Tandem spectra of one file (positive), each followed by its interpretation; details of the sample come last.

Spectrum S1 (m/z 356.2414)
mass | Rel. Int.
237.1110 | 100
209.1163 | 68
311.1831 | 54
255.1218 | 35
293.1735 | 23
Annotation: Likely formula C19H30O5 ([M+NH4]+, ion C19H34NO5+). tR 9.2 min.
Peak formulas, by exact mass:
  311.1831 C17H27O5+ loss of C2H7N
  293.1735 C17H25O4+ loss of C2H9NO
  255.1218 C13H19O5+ loss of C6H15N
  209.1163 C12H17O3+ loss of C7H17NO2

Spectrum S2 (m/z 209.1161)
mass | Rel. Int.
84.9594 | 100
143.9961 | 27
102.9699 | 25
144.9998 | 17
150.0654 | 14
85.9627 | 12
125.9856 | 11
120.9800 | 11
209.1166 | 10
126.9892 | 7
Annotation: Ion formula C12H17O3+; adduct and structure open. This scan alone may not settle the call. Much of the strong signal is not assigned to this ion. tR 9.2 min.

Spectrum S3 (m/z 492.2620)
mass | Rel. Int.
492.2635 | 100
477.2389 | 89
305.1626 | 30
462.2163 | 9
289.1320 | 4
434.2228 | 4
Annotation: Tentative composition C32H34N3O2+. tR 9.2 min.
Peak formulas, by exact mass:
  492.2635 precursor
  477.2389 C31H31N3O2+•
  462.2163 C30H28N3O2+ loss of C2H6
  305.1626 C20H21N2O+ loss of C12H13NO
  289.1320 C19H17N2O+

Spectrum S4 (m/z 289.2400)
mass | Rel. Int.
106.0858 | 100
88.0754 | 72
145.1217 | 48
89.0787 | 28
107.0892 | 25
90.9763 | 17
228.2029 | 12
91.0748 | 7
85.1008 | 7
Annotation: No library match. Formula: undetermined. By mass alone: 88.0754 C4H10NO+, 85.1008 C6H13+. tR 9.3 min.

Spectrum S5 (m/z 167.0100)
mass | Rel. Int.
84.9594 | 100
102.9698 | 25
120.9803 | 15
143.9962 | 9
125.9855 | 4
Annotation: Likely calcium adduct ion: CaC3H8N2O2Na+. tR 9.3 min.

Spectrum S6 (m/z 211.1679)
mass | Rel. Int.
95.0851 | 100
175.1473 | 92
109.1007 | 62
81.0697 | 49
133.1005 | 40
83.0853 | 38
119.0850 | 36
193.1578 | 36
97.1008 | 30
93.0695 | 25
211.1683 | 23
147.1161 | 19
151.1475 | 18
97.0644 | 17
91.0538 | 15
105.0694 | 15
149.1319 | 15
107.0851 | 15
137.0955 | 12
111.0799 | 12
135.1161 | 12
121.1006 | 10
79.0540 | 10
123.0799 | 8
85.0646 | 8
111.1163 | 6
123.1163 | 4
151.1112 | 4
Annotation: Likely the lipid FA 13:1;O (C13H24O3, [M+H-H2O]+). tR 9.3 min.
Peak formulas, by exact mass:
  211.1683 precursor
  193.1578 C13H21O+ loss of H2O
  175.1473 C13H19+ loss of 2 H2O
  151.1475 C11H19+ loss of C2H4O2
  151.1112 C10H15O+ loss of C3H8O
  149.1319 C11H17+ loss of C2H6O2
  147.1161 C11H15+ loss of C2H8O2
  137.0955 C9H13O+ loss of C4H10O
  135.1161 C10H15+ loss of C3H8O2
  133.1005 C10H13+ loss of C3H10O2
  123.1163 C9H15+ loss of C4H8O2
  123.0799 C8H11O+ loss of C5H12O
  121.1006 C9H13+ loss of C4H10O2
  111.1163 C8H15+ loss of C5H8O2
  111.0799 C7H11O+ loss of C6H12O
  109.1007 C8H13+ loss of C5H10O2
  107.0851 C8H11+ loss of C5H12O2
  105.0694 C8H9+ loss of C5H14O2
  97.1008 C7H13+ loss of C6H10O2
  97.0644 C6H9O+ loss of C7H14O
  95.0851 C7H11+ loss of C6H12O2
  93.0695 C7H9+ loss of C6H14O2
  91.0538 C7H7+ loss of C6H16O2
  85.0646 C5H9O+ loss of C8H14O
  83.0853 C6H11+ loss of C7H12O2
  81.0697 C6H9+ loss of C7H14O2
  79.0540 C6H7+ loss of C7H16O2

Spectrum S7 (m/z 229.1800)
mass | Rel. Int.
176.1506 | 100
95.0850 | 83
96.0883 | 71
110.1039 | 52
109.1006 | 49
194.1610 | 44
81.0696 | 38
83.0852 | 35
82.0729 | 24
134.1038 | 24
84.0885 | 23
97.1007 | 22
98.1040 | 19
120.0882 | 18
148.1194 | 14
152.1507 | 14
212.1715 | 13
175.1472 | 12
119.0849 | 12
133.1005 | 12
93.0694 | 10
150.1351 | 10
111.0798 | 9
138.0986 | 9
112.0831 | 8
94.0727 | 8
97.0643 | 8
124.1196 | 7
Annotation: Likely formula C13H24O3 ([M+H]+, ion C13H25O3+). Much of the strong signal is not assigned to this ion. tR 9.3 min.

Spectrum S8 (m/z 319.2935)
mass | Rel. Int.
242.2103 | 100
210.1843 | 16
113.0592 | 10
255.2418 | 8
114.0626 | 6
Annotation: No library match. Ranked ion formulas (unconfirmed): C17H39N2O3+ (score 0.16, explains 72%). By mass alone: 113.0592 C6H9O2+. tR 9.3 min.

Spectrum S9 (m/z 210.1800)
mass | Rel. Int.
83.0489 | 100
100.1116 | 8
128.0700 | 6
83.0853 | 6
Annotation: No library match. Formula: undetermined. tR 9.3 min.

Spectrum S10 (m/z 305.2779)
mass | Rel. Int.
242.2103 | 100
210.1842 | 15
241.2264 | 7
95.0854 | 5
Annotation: Tentative composition C16H37N2O3+. Another ion of the same compound would help confirm this. tR 9.3 min.
Peak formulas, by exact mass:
  242.2103 C14H28NO2+ loss of C2H9NO
  241.2264 C14H29N2O+ loss of C2H8O2
  210.1842 C13H24NO+ loss of C3H13NO2
  95.0854 C7H11+

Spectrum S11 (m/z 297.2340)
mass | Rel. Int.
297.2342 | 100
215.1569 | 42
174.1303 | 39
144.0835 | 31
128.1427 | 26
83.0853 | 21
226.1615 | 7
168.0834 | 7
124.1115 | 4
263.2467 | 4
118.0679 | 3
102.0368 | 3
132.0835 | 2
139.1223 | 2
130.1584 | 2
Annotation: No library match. Ranked ion formulas (unconfirmed): C17H33N2S+ (score 0.50, explains 100%). By mass alone: 128.1427 C8H18N+, 124.1115 C8H14N+, 83.0853 C6H11+. tR 9.4 min.

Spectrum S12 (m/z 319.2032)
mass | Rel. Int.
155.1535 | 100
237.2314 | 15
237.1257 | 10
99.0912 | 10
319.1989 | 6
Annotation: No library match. Ranked ion formulas (unconfirmed): C15H31N2O3S+ (score 0.46, explains 100%). By mass alone: 155.1535 C9H19N2+, 99.0912 C5H11N2+. tR 9.4 min.

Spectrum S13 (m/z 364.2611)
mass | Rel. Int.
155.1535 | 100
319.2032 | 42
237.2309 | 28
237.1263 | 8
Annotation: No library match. Formula: undetermined. Mass differences fit C2H7N to 319.2032. By mass alone: 155.1535 C9H19N2+. tR 9.4 min.

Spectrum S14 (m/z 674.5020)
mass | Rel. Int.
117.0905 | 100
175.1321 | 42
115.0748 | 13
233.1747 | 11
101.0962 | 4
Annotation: Likely PPG (11), CC(O)COC(C)COC(C)COC(C)COC(C)COC(C)COC(C)COC(C)COC(C)COC(C)COC(C)CO (C33H68O12, [M+NH4]+). tR 9.5 min.
Chance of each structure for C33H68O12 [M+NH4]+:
  PPG (11), CC(O)COC(C)COC(C)COC(C)COC(C)COC(C)COC(C)COC(C)COC(C)COC(C)COC(C)CO, p=71%
  none of these, p=29%
Peak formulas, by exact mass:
  233.1747 C12H25O4+
  175.1321 C9H19O3+
  117.0905 C6H13O2+
  115.0748 C6H11O2+
  101.0962 C6H13O+

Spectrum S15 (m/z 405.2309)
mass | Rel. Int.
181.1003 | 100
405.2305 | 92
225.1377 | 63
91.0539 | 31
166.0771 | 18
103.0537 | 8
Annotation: Tentative composition C29H29N2+. This scan alone may not settle the call. tR 9.5 min.
Peak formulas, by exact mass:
  405.2305 precursor
  225.1377 C15H17N2+ loss of C14H12
  181.1003 C14H13+
  166.0771 C13H10+•
  103.0537 C8H7+
  91.0539 C7H7+

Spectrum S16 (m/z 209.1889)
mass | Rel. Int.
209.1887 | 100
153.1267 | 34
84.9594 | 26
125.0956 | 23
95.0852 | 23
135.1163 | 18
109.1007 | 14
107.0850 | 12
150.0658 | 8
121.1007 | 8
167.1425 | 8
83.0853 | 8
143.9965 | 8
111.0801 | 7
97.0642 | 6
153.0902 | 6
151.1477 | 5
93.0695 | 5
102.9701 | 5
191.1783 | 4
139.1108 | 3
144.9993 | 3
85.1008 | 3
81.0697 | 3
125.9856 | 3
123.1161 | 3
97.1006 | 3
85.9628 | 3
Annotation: Ion formula C14H25O+; adduct and structure open. tR 9.6 min.
Chance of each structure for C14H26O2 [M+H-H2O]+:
  2,4,7,9-Tetramethyl-5-decyne-4,7-diol, CC(C)CC(C)(O)C#CC(C)(O)CC(C)C, p=30%
  none of these, p=70%
Peak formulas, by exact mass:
  209.1887 precursor
  191.1783 C14H23+ loss of H2O
  167.1425 C11H19O+ loss of C3H6
  153.1267 C10H17O+ loss of C4H8
  151.1477 C11H19+ loss of C3H6O
  139.1108 C9H15O+ loss of C5H10
  135.1163 C10H15+ loss of C4H10O
  125.0956 C8H13O+ loss of C6H12
  123.1161 C9H15+ loss of C5H10O
  121.1007 C9H13+ loss of C5H12O
  111.0801 C7H11O+ loss of C7H14
  109.1007 C8H13+ loss of C6H12O
  107.0850 C8H11+ loss of C6H14O
  97.1006 C7H13+ loss of C7H12O
  97.0642 C6H9O+ loss of C8H16
  95.0852 C7H11+ loss of C7H14O
  93.0695 C7H9+ loss of C7H16O
  85.1008 C6H13+ loss of C8H12O
  83.0853 C6H11+ loss of C8H14O
  81.0697 C6H9+ loss of C8H16O

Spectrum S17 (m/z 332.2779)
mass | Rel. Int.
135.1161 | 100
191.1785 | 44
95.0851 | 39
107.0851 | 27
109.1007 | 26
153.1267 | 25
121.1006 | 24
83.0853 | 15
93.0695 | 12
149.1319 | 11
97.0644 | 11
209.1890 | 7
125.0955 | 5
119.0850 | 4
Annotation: Likely formula C18H34O4 ([M+NH4]+, ion C18H38NO4+). tR 9.6 min.
Chance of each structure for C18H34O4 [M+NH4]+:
  CC(C)CC(C)(C#CC(C)(CC(C)C)OCCO)OCCO, p=29%
  none of these, p=71%
Peak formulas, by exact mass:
  153.1267 C10H17O+ loss of C8H21NO3
  149.1319 C11H17+ loss of C7H21NO4
  135.1161 C10H15+ loss of C8H23NO4
  125.0955 C8H13O+
  121.1006 C9H13+
  119.0850 C9H11+
  109.1007 C8H13+
  107.0851 C8H11+
  97.0644 C6H9O+
  95.0851 C7H11+
  93.0695 C7H9+
  83.0853 C6H11+

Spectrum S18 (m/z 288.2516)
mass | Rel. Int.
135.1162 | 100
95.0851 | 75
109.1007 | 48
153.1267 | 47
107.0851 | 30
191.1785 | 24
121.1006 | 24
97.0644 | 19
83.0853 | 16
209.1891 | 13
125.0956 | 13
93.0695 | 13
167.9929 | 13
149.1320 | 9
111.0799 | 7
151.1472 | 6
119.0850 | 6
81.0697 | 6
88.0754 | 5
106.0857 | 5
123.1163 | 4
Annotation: Likely formula C16H30O3 ([M+NH4]+, ion C16H34NO3+). tR 9.6 min.
Chance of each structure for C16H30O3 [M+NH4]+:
  7-(2-hydroxyethoxy)-2,4,7,9-tetramethyldec-5-yn-4-ol, CC(C)CC(C)(O)C#CC(C)(CC(C)C)OCCO, p=17%
  none of these, p=83%
Peak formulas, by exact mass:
  209.1891 C14H25O+ loss of C2H9NO2
  191.1785 C14H23+ loss of C2H11NO3
  153.1267 C10H17O+ loss of C6H17NO2
  151.1472 C11H19+ loss of C5H15NO3
  149.1320 C11H17+ loss of C5H17NO3
  135.1162 C10H15+ loss of C6H19NO3
  125.0956 C8H13O+ loss of C8H21NO2
  123.1163 C9H15+ loss of C7H19NO3
  121.1006 C9H13+ loss of C7H21NO3
  119.0850 C9H11+ loss of C7H23NO3
  111.0799 C7H11O+ loss of C9H23NO2
  109.1007 C8H13+ loss of C8H21NO3
  107.0851 C8H11+ loss of C8H23NO3
  97.0644 C6H9O+ loss of C10H25NO2
  95.0851 C7H11+ loss of C9H23NO3
  93.0695 C7H9+ loss of C9H25NO3
  83.0853 C6H11+
  81.0697 C6H9+

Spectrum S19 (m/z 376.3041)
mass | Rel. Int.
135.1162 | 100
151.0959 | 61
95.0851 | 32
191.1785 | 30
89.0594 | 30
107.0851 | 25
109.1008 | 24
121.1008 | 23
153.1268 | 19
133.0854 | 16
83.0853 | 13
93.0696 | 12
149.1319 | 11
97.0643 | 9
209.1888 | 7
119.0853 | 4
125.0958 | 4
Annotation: Likely formula C20H38O5 ([M+NH4]+, ion C20H42NO5+). tR 9.6 min.
Peak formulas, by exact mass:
  191.1785 C14H23+ loss of C6H19NO5
  153.1268 C10H17O+
  151.0959 C6H15O4+
  149.1319 C11H17+
  135.1162 C10H15+
  125.0958 C8H13O+
  121.1008 C9H13+
  119.0853 C9H11+
  109.1008 C8H13+
  107.0851 C8H11+
  97.0643 C6H9O+
  95.0851 C7H11+
  93.0696 C7H9+
  83.0853 C6H11+

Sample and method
Source given for the study: environmental samples
Instrument: Q Exactive
Preparation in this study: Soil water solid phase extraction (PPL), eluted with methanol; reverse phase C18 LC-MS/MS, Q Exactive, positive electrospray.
Run details: setting: Amazon rain-forest soil; extract: solid phase extraction (PPL), methanol; material: soil dissolved organic matter; method: C18 reverse phase, positive mode, Q Exactive
Dataset: Soil DOM
Tags: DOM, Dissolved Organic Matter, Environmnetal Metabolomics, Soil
